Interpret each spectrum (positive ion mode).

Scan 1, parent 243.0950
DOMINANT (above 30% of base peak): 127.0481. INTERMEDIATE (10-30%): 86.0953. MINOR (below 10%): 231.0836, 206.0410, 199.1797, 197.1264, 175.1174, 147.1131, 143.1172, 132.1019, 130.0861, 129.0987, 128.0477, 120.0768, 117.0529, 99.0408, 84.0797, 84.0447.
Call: Ion formula C10H15N2O5+; adduct and structure open. This scan alone may not settle the call. Retention 1.7 min.

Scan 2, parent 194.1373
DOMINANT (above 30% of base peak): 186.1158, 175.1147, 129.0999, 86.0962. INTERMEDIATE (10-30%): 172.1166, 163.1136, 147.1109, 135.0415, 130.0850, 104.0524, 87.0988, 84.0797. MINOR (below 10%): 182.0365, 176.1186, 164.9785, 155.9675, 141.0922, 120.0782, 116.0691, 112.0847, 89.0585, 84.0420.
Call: Tentative composition C11H17N2O+. What was isolated is the M+1 isotope of that ion. Retention 1.6 min.

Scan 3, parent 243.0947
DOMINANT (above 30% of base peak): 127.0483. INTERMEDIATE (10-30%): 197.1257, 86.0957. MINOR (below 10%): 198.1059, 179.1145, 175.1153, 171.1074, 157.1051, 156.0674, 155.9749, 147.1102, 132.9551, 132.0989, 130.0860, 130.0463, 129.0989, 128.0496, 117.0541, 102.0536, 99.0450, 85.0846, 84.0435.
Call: [M+H]+ of C10H14N2O5; a weak lead is Thymidine, Cc1cn(C2CC(O)C(CO)O2)c(=O)[nH]c1=O or something close to it. Class: Pyrimidine nucleosides. Retention 1.6 min.
Chance of each structure for C10H14N2O5 [M+H]+: Thymidine, Cc1cn(C2CC(O)C(CO)O2)c(=O)[nH]c1=O (0.35); Cc1cn(C2OCC(O)C2CO)c(=O)nc1O (0.04); none of these (0.61)
Annotated peaks: m/z 130.0860 C6H12NO2+ (loss of C4H3NO3); m/z 127.0483 C5H7N2O2+ (loss of C5H8O3); m/z 117.0541 C5H9O3+ (loss of C5H6N2O2); m/z 99.0450 C5H7O2+ (loss of C5H8N2O3); m/z 86.0957 C5H12N+ (loss of C5H3NO5)

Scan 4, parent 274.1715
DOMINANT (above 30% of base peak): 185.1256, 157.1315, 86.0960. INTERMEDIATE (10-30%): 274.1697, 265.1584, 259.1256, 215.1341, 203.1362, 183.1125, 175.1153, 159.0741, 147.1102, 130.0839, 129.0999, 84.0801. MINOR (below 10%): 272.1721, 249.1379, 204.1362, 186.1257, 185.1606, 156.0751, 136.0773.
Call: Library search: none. No formula scored well. Small ions: 86.0960 C5H12N+. Retention 1.7 min.

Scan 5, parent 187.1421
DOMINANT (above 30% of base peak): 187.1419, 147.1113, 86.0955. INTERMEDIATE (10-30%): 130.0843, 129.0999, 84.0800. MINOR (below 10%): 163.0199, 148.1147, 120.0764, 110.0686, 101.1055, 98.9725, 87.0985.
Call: Likely formula C9H18N2O2 ([M+H]+, ion C9H19N2O2+). This scan alone may not settle the call. Retention 1.7 min.
Annotated peaks: m/z 187.1419 C9H19N2O2+ precursor; m/z 147.1113 C6H15N2O2+ (loss of C3H4); m/z 86.0955 C5H12N+ (loss of C4H7NO2); m/z 84.0800 C5H10N+ (loss of C4H9NO2)

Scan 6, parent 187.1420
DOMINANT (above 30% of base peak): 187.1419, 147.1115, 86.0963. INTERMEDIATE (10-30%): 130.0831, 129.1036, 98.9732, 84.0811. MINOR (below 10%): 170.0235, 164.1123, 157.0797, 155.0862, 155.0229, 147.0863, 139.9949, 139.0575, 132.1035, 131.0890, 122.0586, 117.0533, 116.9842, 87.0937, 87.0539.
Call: Ion formula C9H19N2O2+; adduct and structure open. This scan alone may not settle the call. Retention 1.7 min.
Annotated peaks: m/z 187.1419 C9H19N2O2+ precursor; m/z 147.1115 C6H15N2O2+ (loss of C3H4); m/z 129.1036 C6H13N2O+ (loss of C3H6O); m/z 86.0963 C5H12N+ (loss of C4H7NO2); m/z 84.0811 C5H10N+ (loss of C4H9NO2)

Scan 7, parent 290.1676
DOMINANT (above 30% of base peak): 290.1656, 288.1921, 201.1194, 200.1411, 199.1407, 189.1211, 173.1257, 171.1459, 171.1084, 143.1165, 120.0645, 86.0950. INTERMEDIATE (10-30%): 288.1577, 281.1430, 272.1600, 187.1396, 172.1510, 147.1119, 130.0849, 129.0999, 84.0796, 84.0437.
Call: Ion formula C12H24N3O5+; adduct and structure open. This scan alone may not settle the call. Retention 1.6 min.

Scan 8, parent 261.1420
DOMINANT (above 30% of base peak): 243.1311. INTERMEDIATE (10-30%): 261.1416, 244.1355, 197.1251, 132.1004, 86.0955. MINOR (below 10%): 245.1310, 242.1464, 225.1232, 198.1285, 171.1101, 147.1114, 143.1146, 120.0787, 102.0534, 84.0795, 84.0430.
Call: Likely formula C11H20N2O5 ([M+H]+, ion C11H21N2O5+). This scan alone may not settle the call. Retention 1.7 min.
Chance of each structure for C11H20N2O5 [M+H]+: Glu-Leu, CC(C)CC(NC(=O)C(N)CCC(=O)O)C(=O)O (0.04); glutamylisoleucine, CCC(C)C(NC(=O)C(N)CCC(=O)O)C(=O)O (0.04); gamma-Glutamylleucine, CC(C)CC(NC(=O)CCC(N)C(=O)O)C(=O)O (0.04); none of these (0.88)
Annotated peaks: m/z 261.1416 C11H21N2O5+ precursor; m/z 243.1311 C11H19N2O4+ (loss of H2O); m/z 225.1232 C11H17N2O3+ (loss of 2 H2O); m/z 147.1114 C6H15N2O2+ (loss of C5H6O3); m/z 132.1004 C6H14NO2+ (loss of C5H7NO3); m/z 102.0534 C4H8NO2+ (loss of C7H13NO3); m/z 86.0955 C5H12N+ (loss of C6H9NO5); m/z 84.0430 C4H6NO+ (loss of C7H15NO4)

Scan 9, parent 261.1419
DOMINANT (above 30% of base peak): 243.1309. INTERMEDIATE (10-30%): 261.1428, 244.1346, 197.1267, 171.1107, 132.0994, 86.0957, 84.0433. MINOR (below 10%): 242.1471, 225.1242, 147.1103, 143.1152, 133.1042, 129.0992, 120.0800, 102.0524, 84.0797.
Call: Ion formula C11H21N2O5+; adduct and structure open. This scan alone may not settle the call. Retention 1.6 min.

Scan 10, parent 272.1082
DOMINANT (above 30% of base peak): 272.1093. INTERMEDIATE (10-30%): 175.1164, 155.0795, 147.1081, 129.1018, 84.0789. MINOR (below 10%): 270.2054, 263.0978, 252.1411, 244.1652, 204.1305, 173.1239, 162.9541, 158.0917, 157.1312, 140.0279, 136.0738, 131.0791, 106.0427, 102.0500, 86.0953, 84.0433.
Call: Tentative composition C10H19NNaO6+. Another ion of the same compound would help confirm this. Retention 1.6 min.

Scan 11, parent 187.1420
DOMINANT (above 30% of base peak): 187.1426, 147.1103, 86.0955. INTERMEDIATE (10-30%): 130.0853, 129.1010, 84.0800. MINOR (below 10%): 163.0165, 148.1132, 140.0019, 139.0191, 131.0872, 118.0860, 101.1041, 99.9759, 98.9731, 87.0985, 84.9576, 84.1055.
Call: Likely formula C9H18N2O2 ([M+H]+, ion C9H19N2O2+). This scan alone may not settle the call. Retention 1.6 min.
Annotated peaks: m/z 187.1426 C9H19N2O2+ precursor; m/z 130.0853 C6H12NO2+ (loss of C3H7N); m/z 129.1010 C6H13N2O+ (loss of C3H6O); m/z 86.0955 C5H12N+ (loss of C4H7NO2); m/z 84.0800 C5H10N+ (loss of C4H9NO2)

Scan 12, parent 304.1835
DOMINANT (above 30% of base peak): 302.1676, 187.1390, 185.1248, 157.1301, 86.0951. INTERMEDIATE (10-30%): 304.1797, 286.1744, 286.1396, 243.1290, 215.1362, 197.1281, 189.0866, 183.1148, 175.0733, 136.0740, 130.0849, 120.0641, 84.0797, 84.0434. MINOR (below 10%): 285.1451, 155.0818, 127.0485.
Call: Tentative composition C13H26N3O5+. This scan alone may not settle the call. Retention 1.6 min.

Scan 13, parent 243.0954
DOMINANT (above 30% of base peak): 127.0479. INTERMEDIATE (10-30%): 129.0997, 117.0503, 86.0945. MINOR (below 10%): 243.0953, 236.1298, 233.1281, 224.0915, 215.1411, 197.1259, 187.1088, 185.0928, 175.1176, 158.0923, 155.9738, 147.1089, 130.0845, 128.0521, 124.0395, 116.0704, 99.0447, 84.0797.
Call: Ion formula C10H15N2O5+; adduct and structure open. This scan alone may not settle the call. Retention 1.6 min.

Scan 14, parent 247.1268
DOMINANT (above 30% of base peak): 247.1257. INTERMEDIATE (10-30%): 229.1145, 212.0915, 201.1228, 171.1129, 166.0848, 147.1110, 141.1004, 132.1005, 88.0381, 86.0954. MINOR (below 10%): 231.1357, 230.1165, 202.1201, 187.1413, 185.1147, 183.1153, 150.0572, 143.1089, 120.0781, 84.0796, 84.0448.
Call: [M+H]+ of C10H18N2O5; a weak lead is aspartylleucine, CC(C)CC(NC(=O)C(N)CC(=O)O)C(=O)O or something close to it. This scan alone may not settle the call. Retention 1.6 min.
Chance of each structure for C10H18N2O5 [M+H]+: aspartylleucine, CC(C)CC(NC(=O)C(N)CC(=O)O)C(=O)O (0.12); Asp-Ile, CCC(C)C(NC(=O)C(N)CC(=O)O)C(=O)O (0.07); none of these (0.81)
Annotated peaks: m/z 247.1257 C10H19N2O5+ precursor; m/z 212.0915 C10H14NO4+ (loss of H2O + NH3); m/z 201.1228 C9H17N2O3+ (loss of CH2O2); m/z 171.1129 C8H15N2O2+ (loss of C2H4O3); m/z 166.0848 C9H12NO2+ (loss of CH7NO3); m/z 147.1110 C6H15N2O2+ (loss of C4H4O3); m/z 141.1004 C7H13N2O+ (loss of C3H6O4); m/z 132.1005 C6H14NO2+ (loss of C4H5NO3); m/z 88.0381 C3H6NO2+ (loss of C7H13NO3); m/z 86.0954 C5H12N+ (loss of C5H7NO5); m/z 84.0796 C5H10N+ (loss of C5H9NO5); m/z 84.0448 C4H6NO+ (loss of C6H13NO4)

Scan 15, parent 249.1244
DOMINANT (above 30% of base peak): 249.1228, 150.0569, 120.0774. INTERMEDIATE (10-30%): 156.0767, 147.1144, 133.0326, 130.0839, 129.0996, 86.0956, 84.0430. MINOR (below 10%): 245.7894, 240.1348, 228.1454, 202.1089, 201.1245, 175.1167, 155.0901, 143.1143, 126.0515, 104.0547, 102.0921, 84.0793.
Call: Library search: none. No formula scored well. Small ions: 86.0956 C5H12N+, 84.0793 C5H10N+. Retention 1.6 min.

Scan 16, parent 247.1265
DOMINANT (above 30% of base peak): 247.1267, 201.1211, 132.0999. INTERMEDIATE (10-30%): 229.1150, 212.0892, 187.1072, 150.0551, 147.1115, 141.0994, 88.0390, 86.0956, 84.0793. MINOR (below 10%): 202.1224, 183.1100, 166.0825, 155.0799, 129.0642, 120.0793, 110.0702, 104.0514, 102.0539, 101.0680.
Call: Likely formula C10H18N2O5 ([M+H]+, ion C10H19N2O5+). This scan alone may not settle the call. Retention 1.6 min.
Chance of each structure for C10H18N2O5 [M+H]+: aspartylleucine, CC(C)CC(NC(=O)C(N)CC(=O)O)C(=O)O (0.11); Asp-Ile, CCC(C)C(NC(=O)C(N)CC(=O)O)C(=O)O (0.03); none of these (0.86)
Annotated peaks: m/z 247.1267 C10H19N2O5+ precursor; m/z 212.0892 C10H14NO4+ (loss of H2O + NH3); m/z 201.1211 C9H17N2O3+ (loss of CH2O2); m/z 187.1072 C8H15N2O3+ (loss of C2H4O2); m/z 155.0799 C7H11N2O2+ (loss of C3H8O3); m/z 150.0551 C8H8NO2+ (loss of C2H11NO3); m/z 147.1115 C6H15N2O2+ (loss of C4H4O3); m/z 129.0642 C5H9N2O2+ (loss of C5H10O3); m/z 120.0793 C8H10N+ (loss of C2H9NO5); m/z 102.0539 C4H8NO2+ (loss of C6H11NO3); m/z 88.0390 C3H6NO2+ (loss of C7H13NO3); m/z 86.0956 C5H12N+ (loss of C5H7NO5); m/z 84.0793 C5H10N+ (loss of C5H9NO5)

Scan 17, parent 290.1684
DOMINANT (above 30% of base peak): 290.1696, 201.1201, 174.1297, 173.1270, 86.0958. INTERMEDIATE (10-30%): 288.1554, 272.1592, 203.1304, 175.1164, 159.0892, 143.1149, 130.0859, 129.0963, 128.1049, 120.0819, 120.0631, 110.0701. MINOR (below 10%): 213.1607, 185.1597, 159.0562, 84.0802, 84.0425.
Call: Likely formula C12H23N3O5 ([M+H]+, ion C12H24N3O5+). This scan alone may not settle the call. Retention 1.7 min.
Chance of each structure for C12H23N3O5 [M+H]+: Ser-Ala-Ile, CCC(C)C(NC(=O)C(C)NC(=O)C(N)CO)C(=O)O (0.15); Leu-Gly-Thr, CC(C)CC(N)C(=O)NCC(=O)NC(C(=O)O)C(C)O (0.06); Gly-Ile-Thr, CCC(C)C(NC(=O)CN)C(=O)NC(C(=O)O)C(C)O (0.04); Ala-Ser-Ile, CCC(C)C(NC(=O)C(CO)NC(=O)C(C)N)C(=O)O (0.03); none of these (0.72)
Annotated peaks: m/z 290.1696 C12H24N3O5+ precursor; m/z 272.1592 C12H22N3O4+ (loss of H2O); m/z 213.1607 C11H21N2O2+ (loss of CH3NO3); m/z 173.1270 C8H17N2O2+ (loss of C4H7NO3); m/z 159.0562 C9H7N2O+ (loss of C3H17NO4); m/z 130.0859 C6H12NO2+ (loss of C6H12N2O3); m/z 120.0819 C8H10N+ (loss of C4H14N2O5); m/z 110.0701 C5H8N3+ (loss of C7H16O5); m/z 86.0958 C5H12N+; m/z 84.0802 C5H10N+

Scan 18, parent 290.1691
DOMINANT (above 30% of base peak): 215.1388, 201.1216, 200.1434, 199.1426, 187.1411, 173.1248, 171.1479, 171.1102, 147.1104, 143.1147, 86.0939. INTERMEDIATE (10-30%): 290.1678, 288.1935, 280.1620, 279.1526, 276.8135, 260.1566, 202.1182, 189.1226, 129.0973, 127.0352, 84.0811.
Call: Ion formula C12H24N3O5+; adduct and structure open. This scan alone may not settle the call. Retention 1.6 min.

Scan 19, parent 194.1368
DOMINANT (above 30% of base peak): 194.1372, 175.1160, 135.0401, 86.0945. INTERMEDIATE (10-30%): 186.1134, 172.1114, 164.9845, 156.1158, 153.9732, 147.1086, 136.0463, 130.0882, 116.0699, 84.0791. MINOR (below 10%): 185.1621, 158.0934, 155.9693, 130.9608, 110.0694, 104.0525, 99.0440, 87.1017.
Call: Tentative composition C11H17N2O+. What was isolated is the M+1 isotope of that ion. Retention 1.6 min.

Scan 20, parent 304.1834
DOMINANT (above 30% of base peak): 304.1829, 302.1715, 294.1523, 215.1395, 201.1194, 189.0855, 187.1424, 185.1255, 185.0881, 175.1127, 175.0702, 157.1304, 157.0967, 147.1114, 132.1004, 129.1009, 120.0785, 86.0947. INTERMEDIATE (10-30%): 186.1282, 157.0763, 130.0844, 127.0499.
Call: Tentative composition C13H26N3O5+. This scan alone may not settle the call. Retention 1.6 min.
Chance of each structure for C13H25N3O5 [M+H]+: Ala-Leu-Thr, CC(C)CC(NC(=O)C(C)N)C(=O)NC(C(=O)O)C(C)O (0.08); Ala-Ile-Thr, CCC(C)C(NC(=O)C(C)N)C(=O)NC(C(=O)O)C(C)O (0.04); none of these (0.88)
Annotated peaks: m/z 304.1829 C13H26N3O5+ precursor; m/z 215.1395 C10H19N2O3+ (loss of C3H7NO2); m/z 189.0855 C7H13N2O4+ (loss of C6H13NO); m/z 187.1424 C9H19N2O2+ (loss of C4H7NO3); m/z 175.1127 C12H15O+ (loss of CH11N3O4); m/z 175.0702 C6H11N2O4+ (loss of C7H15NO); m/z 157.0967 C7H13N2O2+ (loss of C6H13NO3); m/z 157.0763 C10H9N2+ (loss of C3H17NO5); m/z 147.1114 C6H15N2O2+ (loss of C7H11NO3); m/z 132.1004 C6H14NO2+ (loss of C7H12N2O3); m/z 129.1009 C6H13N2O+ (loss of C7H13NO4); m/z 127.0499 C5H7N2O2+ (loss of C8H19NO3); m/z 86.0947 C5H12N+

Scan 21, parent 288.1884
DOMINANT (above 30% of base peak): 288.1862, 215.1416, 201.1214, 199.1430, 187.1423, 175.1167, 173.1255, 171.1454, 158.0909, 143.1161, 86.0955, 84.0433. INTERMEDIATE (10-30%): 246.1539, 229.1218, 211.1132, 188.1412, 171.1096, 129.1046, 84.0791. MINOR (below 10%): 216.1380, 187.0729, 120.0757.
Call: Tentative composition C13H26N3O4+. This scan alone may not settle the call. Retention 1.6 min.
Annotated peaks: m/z 201.1214 C9H17N2O3+ (loss of C4H9NO); m/z 199.1430 C10H19N2O2+ (loss of C3H7NO2); m/z 187.1423 C9H19N2O2+ (loss of C4H7NO2); m/z 187.0729 C7H11N2O4+ (loss of C6H15N); m/z 158.0909 C6H12N3O2+ (loss of C7H14O2); m/z 143.1161 C7H15N2O+ (loss of C6H11NO3); m/z 120.0757 C3H10N3O2+ (loss of C10H16O2); m/z 86.0955 C5H12N+; m/z 84.0791 C5H10N+; m/z 84.0433 C4H6NO+

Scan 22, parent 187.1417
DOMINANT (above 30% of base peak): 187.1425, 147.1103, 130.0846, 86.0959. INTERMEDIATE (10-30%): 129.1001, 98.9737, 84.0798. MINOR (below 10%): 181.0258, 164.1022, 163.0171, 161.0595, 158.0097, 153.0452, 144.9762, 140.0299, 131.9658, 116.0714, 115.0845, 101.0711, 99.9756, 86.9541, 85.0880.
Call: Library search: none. No formula scored well. Small ions: 86.0959 C5H12N+, 84.0798 C5H10N+. Retention 1.6 min.

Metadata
Species: Mus musculus
Mass spectrometer: maXis
Preparation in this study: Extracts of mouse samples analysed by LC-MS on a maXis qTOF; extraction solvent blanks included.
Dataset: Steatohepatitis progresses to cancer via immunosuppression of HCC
Tags: HCC, NAFLD, NASH
